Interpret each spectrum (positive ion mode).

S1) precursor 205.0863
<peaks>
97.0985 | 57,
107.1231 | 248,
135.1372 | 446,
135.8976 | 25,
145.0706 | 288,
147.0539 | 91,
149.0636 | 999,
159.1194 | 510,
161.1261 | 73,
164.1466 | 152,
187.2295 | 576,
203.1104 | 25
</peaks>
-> Ion formula C12H13O3+; adduct and structure open. This scan alone may not settle the call. Some main peaks are unassigned, so the spectrum may be mixed. Retention time: 13.7 min.

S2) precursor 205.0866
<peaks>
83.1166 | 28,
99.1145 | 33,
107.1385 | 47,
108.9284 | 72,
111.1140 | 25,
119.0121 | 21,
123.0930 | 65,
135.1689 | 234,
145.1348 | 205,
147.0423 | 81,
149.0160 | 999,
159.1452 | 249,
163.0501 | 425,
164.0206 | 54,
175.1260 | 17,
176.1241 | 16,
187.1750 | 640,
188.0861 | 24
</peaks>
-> Ion formula C12H13O3+; adduct and structure open. This scan alone may not settle the call. Some main peaks are unassigned, so the spectrum may be mixed. Retention time: 14.0 min.

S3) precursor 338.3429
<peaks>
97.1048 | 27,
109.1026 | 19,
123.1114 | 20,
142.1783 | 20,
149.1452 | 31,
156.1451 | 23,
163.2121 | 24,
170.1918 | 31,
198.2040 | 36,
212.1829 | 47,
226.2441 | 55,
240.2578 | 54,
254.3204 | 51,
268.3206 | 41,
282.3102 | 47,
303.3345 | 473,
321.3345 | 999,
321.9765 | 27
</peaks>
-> Ion formula C22H44NO+; adduct and structure open. This scan alone may not settle the call. Some main peaks are unassigned, so the spectrum may be mixed. Retention time: 13.9 min.

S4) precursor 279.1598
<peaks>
109.1014 | 36,
131.0437 | 20,
137.0972 | 25,
144.1305 | 21,
149.0238 | 999 C8H5O3+,
151.0751 | 18,
151.8385 | 19,
165.0916 | 21,
168.9935 | 19,
170.8463 | 17,
191.1766 | 19,
213.2486 | 20,
215.1472 | 21,
221.1489 | 23,
233.1533 | 23,
247.9500 | 20,
268.2594 | 20,
279.1573 | 212 precursor
</peaks>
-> Ion C16H23O4+, likely [M+H]+ of C16H22O4; structure open. Class: Benzene and substituted derivatives. This scan alone may not settle the call. Retention time: 13.2 min.
Ranked candidates for C16H22O4 [M+H]+: Dibutyl phthalate, CCCCOC(=O)c1ccccc1C(=O)OCCCC, p=0.30 | Octyl hydrogen phthalate, CCCCCCCCOC(=O)c1ccccc1C(=O)O, p=0.04 | Diisobutyl phthalate, CC(C)COC(=O)c1ccccc1C(=O)OCC(C)C, p=0.04 | other, p=0.62

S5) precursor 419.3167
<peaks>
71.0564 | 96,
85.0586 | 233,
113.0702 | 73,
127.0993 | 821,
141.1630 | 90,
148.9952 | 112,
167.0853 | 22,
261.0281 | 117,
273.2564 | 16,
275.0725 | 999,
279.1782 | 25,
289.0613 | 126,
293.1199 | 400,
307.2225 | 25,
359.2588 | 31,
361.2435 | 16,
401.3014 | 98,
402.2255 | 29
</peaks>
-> Ion formula C26H43O4+; adduct and structure open. This scan alone may not settle the call. Some main peaks are unassigned, so the spectrum may be mixed. Retention time: 13.4 min.

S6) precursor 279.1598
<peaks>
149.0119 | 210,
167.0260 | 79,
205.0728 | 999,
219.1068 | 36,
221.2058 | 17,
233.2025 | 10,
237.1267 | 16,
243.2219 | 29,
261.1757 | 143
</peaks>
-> Ion formula C16H23O4+; adduct and structure open. This scan alone may not settle the call. Some main peaks are unassigned, so the spectrum may be mixed. Retention time: 13.4 min.

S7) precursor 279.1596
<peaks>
102.1262 | 21,
109.1020 | 27,
111.8523 | 19,
137.0969 | 24,
147.1165 | 22,
149.0239 | 999 C8H5O3+,
220.1924 | 20,
221.1163 | 30,
239.1540 | 18,
279.1575 | 245 precursor
</peaks>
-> [M+H]+ of C16H22O4; a weak lead is Dibutyl phthalate, CCCCOC(=O)c1ccccc1C(=O)OCCCC or something close to it. Class: Benzene and substituted derivatives. Retention time: 13.5 min.
Ranked candidates for C16H22O4 [M+H]+: Dibutyl phthalate, CCCCOC(=O)c1ccccc1C(=O)OCCCC, p=0.51 | Diisobutyl phthalate, CC(C)COC(=O)c1ccccc1C(=O)OCC(C)C, p=0.07 | MEHP, CCCCC(CC)COC(=O)c1ccccc1C(=O)O, p=0.05 | other, p=0.37

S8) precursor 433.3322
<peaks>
98.9842 | 215,
149.0238 | 999 C8H5O3+,
210.9496 | 69,
225.9294 | 36,
249.1282 | 27,
393.7844 | 30
</peaks>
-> Best ion formula, uncertain: C27H45O4+. Retention time: 13.8 min.
Ranked candidates for C27H44O4 [M+H]+: 2-O-decyl 1-O-nonyl benzene-1,2-dicarboxylate, CCCCCCCCCCOC(=O)c1ccccc1C(=O)OCCCCCCCCC, p=0.16 | other, p=0.84

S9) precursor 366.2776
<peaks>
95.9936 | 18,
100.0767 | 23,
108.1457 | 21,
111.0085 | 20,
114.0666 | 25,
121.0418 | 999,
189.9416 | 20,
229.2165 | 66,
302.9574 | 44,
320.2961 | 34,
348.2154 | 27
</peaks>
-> Candidate ion formulas, none certain: C18H41NO4P+ (score 0.35, explains 52%). Retention time: 13.5 min.

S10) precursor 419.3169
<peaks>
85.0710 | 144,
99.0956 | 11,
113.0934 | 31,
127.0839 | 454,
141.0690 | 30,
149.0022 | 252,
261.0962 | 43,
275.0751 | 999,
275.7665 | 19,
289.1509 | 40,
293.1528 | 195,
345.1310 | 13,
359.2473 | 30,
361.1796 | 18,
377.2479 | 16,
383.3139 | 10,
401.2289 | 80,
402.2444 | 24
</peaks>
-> Best ion formula, uncertain: C26H43O4+. This scan alone may not settle the call. Some main peaks are unassigned, so the spectrum may be mixed. Retention time: 13.9 min.

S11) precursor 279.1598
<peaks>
111.0450 | 20,
137.0967 | 33,
149.0239 | 999 C8H5O3+,
261.1473 | 19,
279.1580 | 208 precursor
</peaks>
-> [M+H]+ of C16H22O4; a weak lead is Dibutyl phthalate, CCCCOC(=O)c1ccccc1C(=O)OCCCC or something close to it. Class: Benzene and substituted derivatives. Retention time: 13.3 min.
Ranked candidates for C16H22O4 [M+H]+: Dibutyl phthalate, CCCCOC(=O)c1ccccc1C(=O)OCCCC, p=0.52 | Diisobutyl phthalate, CC(C)COC(=O)c1ccccc1C(=O)OCC(C)C, p=0.07 | MEHP, CCCCC(CC)COC(=O)c1ccccc1C(=O)O, p=0.05 | other, p=0.36

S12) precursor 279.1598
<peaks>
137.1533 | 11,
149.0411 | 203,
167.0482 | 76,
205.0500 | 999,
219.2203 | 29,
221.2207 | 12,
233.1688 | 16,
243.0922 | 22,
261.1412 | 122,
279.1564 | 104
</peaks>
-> Ion formula C16H23O4+; adduct and structure open. This scan alone may not settle the call. Some main peaks are unassigned, so the spectrum may be mixed. Retention time: 13.2 min.

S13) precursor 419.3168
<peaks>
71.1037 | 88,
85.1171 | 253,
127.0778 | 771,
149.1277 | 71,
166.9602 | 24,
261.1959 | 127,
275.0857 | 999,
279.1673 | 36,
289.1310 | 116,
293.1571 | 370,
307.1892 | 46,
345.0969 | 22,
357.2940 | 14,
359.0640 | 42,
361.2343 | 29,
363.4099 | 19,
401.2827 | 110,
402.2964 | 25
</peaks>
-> Ion formula C26H43O4+; adduct and structure open. This scan alone may not settle the call. Some main peaks are unassigned, so the spectrum may be mixed. Retention time: 13.2 min.

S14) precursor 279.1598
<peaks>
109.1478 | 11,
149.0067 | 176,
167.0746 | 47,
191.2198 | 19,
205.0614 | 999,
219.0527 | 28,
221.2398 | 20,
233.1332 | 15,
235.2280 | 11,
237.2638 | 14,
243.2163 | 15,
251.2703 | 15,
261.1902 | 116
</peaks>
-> Ion formula C16H23O4+; adduct and structure open. This scan alone may not settle the call. Some main peaks are unassigned, so the spectrum may be mixed. Retention time: 13.7 min.

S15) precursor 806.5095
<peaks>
152.0075 | 88 C3H3N3NaO3+,
219.1754 | 68 C15H23O+,
220.1787 | 6,
241.1576 | 68 C15H22NaO+,
370.1756 | 317 C18H25N3NaO4+,
371.1789 | 34,
382.1759 | 5,
588.3444 | 200,
589.3467 | 44,
806.5113 | 999 precursor
</peaks>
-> [M+Na]+ of C48H69N3O6; a weak lead is CC(C)Cc1cc(Cn2c(=O)n(Cc3cc(CC(C)C)c(O)c(C(C)(C)C)c3)c(=O)n(Cc3cc(CC(C)C)c(O)c(C(C)(C)C)c3)c2=O)cc(C(C)(C)C)c1O or something close to it. Class: Benzene and substituted derivatives. Retention time: 14.1 min.
Ranked candidates for C48H69N3O6 [M+Na]+: Irganox 3114, CC(C)(C)c1cc(Cn2c(=O)n(Cc3cc(C(C)(C)C)c(O)c(C(C)(C)C)c3)c(=O)n(Cc3cc(C(C)(C)C)c(O)c(C(C)(C)C)c3)c2=O)cc(C(C)(C)C)c1O, p=0.30 | CC(C)Cc1cc(Cn2c(=O)n(Cc3cc(CC(C)C)c(O)c(C(C)(C)C)c3)c(=O)n(Cc3cc(CC(C)C)c(O)c(C(C)(C)C)c3)c2=O)cc(C(C)(C)C)c1O, p=0.03 | other, p=0.67

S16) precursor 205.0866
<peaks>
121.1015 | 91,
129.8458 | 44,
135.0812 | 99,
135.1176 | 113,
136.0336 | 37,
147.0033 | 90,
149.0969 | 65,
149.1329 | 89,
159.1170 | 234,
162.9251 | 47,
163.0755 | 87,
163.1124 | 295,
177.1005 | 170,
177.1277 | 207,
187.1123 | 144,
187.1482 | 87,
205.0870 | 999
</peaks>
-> Ion formula C12H13O3+; adduct and structure open. This scan alone may not settle the call. Retention time: 13.9 min.

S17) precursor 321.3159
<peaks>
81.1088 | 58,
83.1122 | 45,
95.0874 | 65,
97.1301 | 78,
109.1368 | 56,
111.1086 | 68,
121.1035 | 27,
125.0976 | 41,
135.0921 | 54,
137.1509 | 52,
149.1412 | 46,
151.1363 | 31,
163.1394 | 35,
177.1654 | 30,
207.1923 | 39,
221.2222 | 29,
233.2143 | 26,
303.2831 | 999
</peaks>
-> Ion formula C22H41O+; adduct and structure open. This scan alone may not settle the call. Some main peaks are unassigned, so the spectrum may be mixed. Retention time: 13.7 min.

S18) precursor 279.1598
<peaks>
95.0852 | 27,
99.0841 | 18,
103.9040 | 20,
109.1016 | 42 C8H13+,
137.0964 | 30,
149.0239 | 999 C8H5O3+,
151.1474 | 21,
173.1315 | 19,
215.2171 | 22,
219.1013 | 27,
233.1528 | 21,
261.1480 | 50,
261.2229 | 39,
274.1896 | 21,
279.1573 | 205 precursor
</peaks>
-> [M+H]+ of C16H22O4; a weak lead is Dibutyl phthalate, CCCCOC(=O)c1ccccc1C(=O)OCCCC or something close to it. Class: Benzene and substituted derivatives. Retention time: 13.7 min.
Ranked candidates for C16H22O4 [M+H]+: Dibutyl phthalate, CCCCOC(=O)c1ccccc1C(=O)OCCCC, p=0.51 | Diisobutyl phthalate, CC(C)COC(=O)c1ccccc1C(=O)OCC(C)C, p=0.07 | MEHP, CCCCC(CC)COC(=O)c1ccccc1C(=O)O, p=0.05 | other, p=0.37

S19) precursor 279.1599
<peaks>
137.0954 | 22,
149.0239 | 999 C8H5O3+,
149.0956 | 19,
183.9099 | 19,
191.1069 | 22,
261.1125 | 26,
261.1481 | 20,
279.1573 | 172 precursor
</peaks>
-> [M+H]+ of C16H22O4; a weak lead is Dibutyl phthalate, CCCCOC(=O)c1ccccc1C(=O)OCCCC or something close to it. Class: Benzene and substituted derivatives. Retention time: 13.9 min.
Ranked candidates for C16H22O4 [M+H]+: Dibutyl phthalate, CCCCOC(=O)c1ccccc1C(=O)OCCCC, p=0.52 | Diisobutyl phthalate, CC(C)COC(=O)c1ccccc1C(=O)OCC(C)C, p=0.05 | Octyl hydrogen phthalate, CCCCCCCCOC(=O)c1ccccc1C(=O)O, p=0.03 | other, p=0.40

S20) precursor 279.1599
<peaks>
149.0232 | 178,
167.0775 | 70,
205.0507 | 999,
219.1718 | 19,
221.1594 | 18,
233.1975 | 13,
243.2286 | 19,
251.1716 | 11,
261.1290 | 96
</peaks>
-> Best ion formula, uncertain: C16H23O4+. Some main peaks are unassigned, so the spectrum may be mixed. Retention time: 13.9 min.

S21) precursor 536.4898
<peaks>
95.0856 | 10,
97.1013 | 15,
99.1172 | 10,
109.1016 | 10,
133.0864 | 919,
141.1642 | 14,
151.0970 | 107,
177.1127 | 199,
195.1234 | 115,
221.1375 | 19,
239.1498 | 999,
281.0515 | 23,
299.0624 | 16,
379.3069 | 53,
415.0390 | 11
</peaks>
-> Fragments with one fitting formula: 151.0970 C6H15O4+, 133.0864 C6H13O3+. Often a marker: 133.0864 (polyethylene glycol unit); isomers are possible. Retention time: 14.0 min.

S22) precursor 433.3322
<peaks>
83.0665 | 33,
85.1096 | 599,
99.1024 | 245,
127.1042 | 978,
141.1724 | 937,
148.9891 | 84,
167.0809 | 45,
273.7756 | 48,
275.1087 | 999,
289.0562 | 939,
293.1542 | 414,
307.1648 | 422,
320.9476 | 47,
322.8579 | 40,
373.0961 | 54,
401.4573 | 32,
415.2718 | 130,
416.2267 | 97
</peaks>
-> Best ion formula, uncertain: C27H45O4+. This scan alone may not settle the call. Some main peaks are unassigned, so the spectrum may be mixed. Retention time: 14.0 min.

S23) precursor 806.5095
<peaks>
241.1912 | 57 C13H25N2O2+,
370.1970 | 420 C15H29N3NaO6+,
588.3722 | 999 C37H50NO5+
</peaks>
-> Ion C48H69N3NaO6+, likely [M+Na]+ of C48H69N3O6; structure open. Class: Benzene and substituted derivatives. This scan alone may not settle the call. Retention time: 14.1 min.
Ranked candidates for C48H69N3O6 [M+Na]+: Irganox 3114, CC(C)(C)c1cc(Cn2c(=O)n(Cc3cc(C(C)(C)C)c(O)c(C(C)(C)C)c3)c(=O)n(Cc3cc(C(C)(C)C)c(O)c(C(C)(C)C)c3)c2=O)cc(C(C)(C)C)c1O, p=0.30 | other, p=0.70

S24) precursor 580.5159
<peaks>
99.1171 | 18,
104.1074 | 11,
117.0913 | 19,
131.0700 | 14,
133.0863 | 999,
135.1024 | 12,
141.1641 | 22,
151.0972 | 27,
177.1126 | 353,
184.0739 | 34,
195.1232 | 95 C8H19O5+,
221.1388 | 36,
239.1497 | 106 C10H23O6+,
273.2428 | 10,
283.1758 | 612 C12H27O7+,
423.3320 | 38
</peaks>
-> Ion C32H70NO7+, likely [M+NH4]+ of C32H66O7; structure open. Class: Organooxygen compounds. Retention time: 13.2 min.
Ranked candidates for C32H66O7 [M+NH4]+: CCCCCCCCCCOCCOCCOCCOCCOCCOCCOCCCCCCCCCC, p=0.28 | CCCCCCCCCCCCCCCCCCCCOCCOCCOCCOCCOCCOCCO (in silico), p=0.06 | other, p=0.66

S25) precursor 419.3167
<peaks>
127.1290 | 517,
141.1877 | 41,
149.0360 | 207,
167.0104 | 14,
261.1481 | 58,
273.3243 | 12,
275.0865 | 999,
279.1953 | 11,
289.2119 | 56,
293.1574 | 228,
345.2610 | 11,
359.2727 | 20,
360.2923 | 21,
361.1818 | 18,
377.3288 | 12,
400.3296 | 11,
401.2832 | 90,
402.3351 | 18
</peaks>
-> Best ion formula, uncertain: C26H43O4+. This scan alone may not settle the call. Some main peaks are unassigned, so the spectrum may be mixed. Retention time: 13.8 min.

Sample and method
Organism: Homo sapiens
MS platform: LTQ Velos ETD
Run details: material: cerebrospinal fluid; method: lipidomics LC-MS/MS positive mode; clinical group: reference population (no known metabolic disease)
Study: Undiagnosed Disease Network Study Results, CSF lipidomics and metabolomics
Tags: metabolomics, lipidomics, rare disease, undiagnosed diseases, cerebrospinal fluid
